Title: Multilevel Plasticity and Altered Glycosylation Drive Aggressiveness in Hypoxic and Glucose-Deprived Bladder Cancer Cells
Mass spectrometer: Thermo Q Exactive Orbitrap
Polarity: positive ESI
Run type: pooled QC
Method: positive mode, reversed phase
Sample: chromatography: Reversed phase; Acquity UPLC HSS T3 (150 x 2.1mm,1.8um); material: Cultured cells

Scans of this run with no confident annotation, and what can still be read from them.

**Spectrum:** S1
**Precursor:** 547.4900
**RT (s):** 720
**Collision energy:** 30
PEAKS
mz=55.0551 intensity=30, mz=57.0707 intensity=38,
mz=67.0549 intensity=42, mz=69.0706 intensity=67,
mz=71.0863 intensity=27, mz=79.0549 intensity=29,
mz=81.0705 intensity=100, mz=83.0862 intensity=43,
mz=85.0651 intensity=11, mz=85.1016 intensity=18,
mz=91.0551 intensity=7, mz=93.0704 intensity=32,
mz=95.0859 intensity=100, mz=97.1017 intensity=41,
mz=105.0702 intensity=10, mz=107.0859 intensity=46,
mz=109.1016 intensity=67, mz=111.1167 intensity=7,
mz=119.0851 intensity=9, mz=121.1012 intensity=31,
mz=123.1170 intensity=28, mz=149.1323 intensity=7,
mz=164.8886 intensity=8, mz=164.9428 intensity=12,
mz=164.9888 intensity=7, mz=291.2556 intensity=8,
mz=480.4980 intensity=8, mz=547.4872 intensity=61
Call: Fragments with one fitting formula: 149.1323 C11H17+, 123.1170 C9H15+, 121.1012 C9H13+, 111.1167 C8H15+, 109.1016 C8H13+, 107.0859 C8H11+, 105.0702 C8H9+, 97.1017 C7H13+, 95.0859 C7H11+, 93.0704 C7H9+, 91.0551 C7H7+, 85.1016 C6H13+, 85.0651 C5H9O+, 83.0862 C6H11+, 81.0705 C6H9+, 79.0549 C6H7+, 71.0863 C5H11+, 69.0706 C5H9+, 67.0549 C5H7+, 57.0707 C4H9+, 55.0551 C4H7+. Candidate ion formulas, none certain: C36H67OS+ (score 0.46, explains 95%).

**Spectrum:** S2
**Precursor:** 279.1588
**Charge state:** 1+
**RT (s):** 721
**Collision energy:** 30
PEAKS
mz=57.0707 intensity=10 annotation=C4H9+, mz=149.0235 intensity=100 annotation=C8H5O3+,
mz=150.0274 intensity=4
Call: [M+H]+ of C16H22O4; a weak lead is Dibutyl phthalate, CCCCOC(=O)c1ccccc1C(=O)OCCCC or something close to it. Class: Benzene and substituted derivatives.
Ranked candidates for C16H22O4 [M+H]+: Dibutyl phthalate, CCCCOC(=O)c1ccccc1C(=O)OCCCC, p=68%; Diisobutyl phthalate, CC(C)COC(=O)c1ccccc1C(=O)OCC(C)C, p=9%; something else, p=23%

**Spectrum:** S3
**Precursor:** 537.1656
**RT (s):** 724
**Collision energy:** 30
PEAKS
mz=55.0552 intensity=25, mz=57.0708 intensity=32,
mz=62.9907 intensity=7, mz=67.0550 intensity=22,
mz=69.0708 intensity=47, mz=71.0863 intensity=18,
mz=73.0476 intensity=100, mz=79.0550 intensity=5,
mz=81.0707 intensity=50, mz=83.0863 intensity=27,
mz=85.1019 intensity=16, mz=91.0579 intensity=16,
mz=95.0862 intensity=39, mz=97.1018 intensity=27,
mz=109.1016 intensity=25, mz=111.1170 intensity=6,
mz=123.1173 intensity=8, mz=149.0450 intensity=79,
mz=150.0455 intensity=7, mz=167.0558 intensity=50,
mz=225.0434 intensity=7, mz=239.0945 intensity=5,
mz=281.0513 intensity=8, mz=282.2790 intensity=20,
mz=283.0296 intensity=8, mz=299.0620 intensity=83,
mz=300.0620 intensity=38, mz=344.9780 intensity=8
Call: Fragments with one fitting formula: 149.0450 C5H9O5+, 123.1173 C9H15+, 111.1170 C8H15+, 109.1016 C8H13+, 97.1018 C7H13+, 95.0862 C7H11+, 85.1019 C6H13+, 83.0863 C6H11+, 81.0707 C6H9+, 79.0550 C6H7+, 71.0863 C5H11+, 69.0708 C5H9+, 67.0550 C5H7+, 57.0708 C4H9+. The spectrum may be mixed.
